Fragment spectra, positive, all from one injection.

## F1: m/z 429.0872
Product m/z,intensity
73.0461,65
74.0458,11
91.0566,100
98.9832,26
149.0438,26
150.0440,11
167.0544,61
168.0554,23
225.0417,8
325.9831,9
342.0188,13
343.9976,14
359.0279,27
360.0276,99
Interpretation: Reads as siloxane background ion. A better scan would help confirm this. Confidence 0.93. Retention time: 676 s.

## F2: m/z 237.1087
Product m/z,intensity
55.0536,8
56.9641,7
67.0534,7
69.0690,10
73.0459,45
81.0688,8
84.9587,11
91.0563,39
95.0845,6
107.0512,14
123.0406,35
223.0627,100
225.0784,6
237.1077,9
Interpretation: Reads as siloxane background ion. Confidence 0.95. Retention time: 676 s.

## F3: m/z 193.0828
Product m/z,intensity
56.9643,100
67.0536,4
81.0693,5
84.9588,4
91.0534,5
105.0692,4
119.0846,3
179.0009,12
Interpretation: Tentative composition C9H14NaO3+. Some main peaks are unassigned, so the spectrum may be mixed. Retention time: 675 s.

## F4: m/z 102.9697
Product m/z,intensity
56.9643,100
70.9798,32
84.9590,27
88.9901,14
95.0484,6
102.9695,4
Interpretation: Reads as calcium adduct ion (CaCH3O3+). Confidence 0.91. Retention time: 676 s.

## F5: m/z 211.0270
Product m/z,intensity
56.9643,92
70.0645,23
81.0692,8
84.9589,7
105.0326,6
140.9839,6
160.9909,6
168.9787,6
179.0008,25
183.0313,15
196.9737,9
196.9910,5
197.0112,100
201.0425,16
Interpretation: Reads as calcium adduct ion (CaC8H11O4+). Confidence 0.65. Retention time: 675 s.

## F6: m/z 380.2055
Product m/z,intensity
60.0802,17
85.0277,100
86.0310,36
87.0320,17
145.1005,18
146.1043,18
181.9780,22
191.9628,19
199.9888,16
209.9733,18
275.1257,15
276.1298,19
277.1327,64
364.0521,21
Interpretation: Tentative composition C20H30NO6+. Retention time: 675 s.

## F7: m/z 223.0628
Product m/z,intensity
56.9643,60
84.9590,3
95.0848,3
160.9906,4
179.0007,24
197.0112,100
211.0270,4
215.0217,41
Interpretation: Reads as calcium adduct ion (CaC10H15O3+). Confidence 0.60. Retention time: 675 s.

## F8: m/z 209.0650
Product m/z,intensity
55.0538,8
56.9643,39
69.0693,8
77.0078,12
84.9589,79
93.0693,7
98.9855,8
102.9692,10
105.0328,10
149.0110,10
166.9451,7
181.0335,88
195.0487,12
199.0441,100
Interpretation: Losses from the precursor: C2H4 to 181.0335. No formula scored well. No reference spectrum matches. Retention time: 676 s.

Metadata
Sample origin: Homo sapiens
Acquired on: Orbitrap Fusion Lumos
Group: suite 2 material A
Extract: cold ethanol protein precipitation
Material: plasma (NIST RM 8231 suite)
Method: C18 HSS T3, positive mode
Data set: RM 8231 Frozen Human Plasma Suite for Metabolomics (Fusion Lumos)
